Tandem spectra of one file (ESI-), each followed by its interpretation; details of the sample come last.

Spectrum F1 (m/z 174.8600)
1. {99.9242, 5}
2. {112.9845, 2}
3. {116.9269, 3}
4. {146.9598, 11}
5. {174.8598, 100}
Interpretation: Likely inorganic or metal-containing ion. RT 1857 s. CE 21.5.

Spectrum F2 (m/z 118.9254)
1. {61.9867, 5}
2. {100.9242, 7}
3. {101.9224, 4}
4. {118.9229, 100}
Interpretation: Likely inorganic or metal-containing ion. The spectrum may be mixed. RT 1857 s. CE 21.5.

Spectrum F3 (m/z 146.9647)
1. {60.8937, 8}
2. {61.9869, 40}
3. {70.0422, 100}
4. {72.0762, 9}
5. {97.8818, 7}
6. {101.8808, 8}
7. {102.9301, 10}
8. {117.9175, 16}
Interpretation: Likely inorganic or metal-containing ion. This scan alone may not settle the call. The spectrum may be mixed. RT 1857 s. CE 21.5.

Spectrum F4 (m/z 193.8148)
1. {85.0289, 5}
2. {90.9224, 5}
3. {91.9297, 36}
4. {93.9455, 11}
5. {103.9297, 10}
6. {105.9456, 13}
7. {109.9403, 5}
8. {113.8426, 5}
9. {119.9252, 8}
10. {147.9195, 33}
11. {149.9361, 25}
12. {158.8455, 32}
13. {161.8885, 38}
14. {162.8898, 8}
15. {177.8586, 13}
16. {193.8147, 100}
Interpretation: Likely inorganic or metal-containing ion. The spectrum may be mixed. RT 1857 s. CE 21.5.

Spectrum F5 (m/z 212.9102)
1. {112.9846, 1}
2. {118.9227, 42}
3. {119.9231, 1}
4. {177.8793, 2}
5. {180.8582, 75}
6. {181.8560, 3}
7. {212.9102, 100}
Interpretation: Likely inorganic or metal-containing ion. RT 1858 s. CE 21.5.

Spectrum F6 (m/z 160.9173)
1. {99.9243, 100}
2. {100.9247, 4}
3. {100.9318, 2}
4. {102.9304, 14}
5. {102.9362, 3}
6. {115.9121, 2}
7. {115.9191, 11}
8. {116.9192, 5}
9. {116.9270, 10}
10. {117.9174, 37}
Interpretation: Likely inorganic or metal-containing ion. The spectrum may be mixed. RT 1858 s. CE 21.5.

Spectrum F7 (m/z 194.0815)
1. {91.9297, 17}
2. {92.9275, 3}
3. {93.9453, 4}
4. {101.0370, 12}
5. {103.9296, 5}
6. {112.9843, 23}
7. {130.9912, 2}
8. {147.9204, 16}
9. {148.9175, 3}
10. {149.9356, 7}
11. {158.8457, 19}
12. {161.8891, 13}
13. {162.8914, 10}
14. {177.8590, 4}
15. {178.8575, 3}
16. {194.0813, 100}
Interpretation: Likely inorganic or metal-containing ion. This scan alone may not settle the call. The spectrum may be mixed. RT 1858 s. CE 21.5.

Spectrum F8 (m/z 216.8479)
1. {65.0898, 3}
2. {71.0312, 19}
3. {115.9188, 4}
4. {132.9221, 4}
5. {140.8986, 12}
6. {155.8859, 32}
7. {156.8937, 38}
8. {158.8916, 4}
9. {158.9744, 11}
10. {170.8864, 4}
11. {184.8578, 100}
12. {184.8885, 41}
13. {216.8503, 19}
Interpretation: Likely inorganic or metal-containing ion. The spectrum may be mixed. RT 1859 s. CE 21.5.

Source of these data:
Organism or sample type: Solanum lycopersicum
Instrument: Thermo Q Exactive Plus Orbitrap
Preparation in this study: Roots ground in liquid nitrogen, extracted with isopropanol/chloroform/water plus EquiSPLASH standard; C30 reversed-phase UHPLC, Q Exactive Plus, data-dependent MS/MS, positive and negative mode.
Run details: material: roots; treatment: control (no waterlogging); extract: isopropanol/chloroform/methanol lipid extraction; method: C30 reversed phase, negative mode; strain: Moneymaker
Project: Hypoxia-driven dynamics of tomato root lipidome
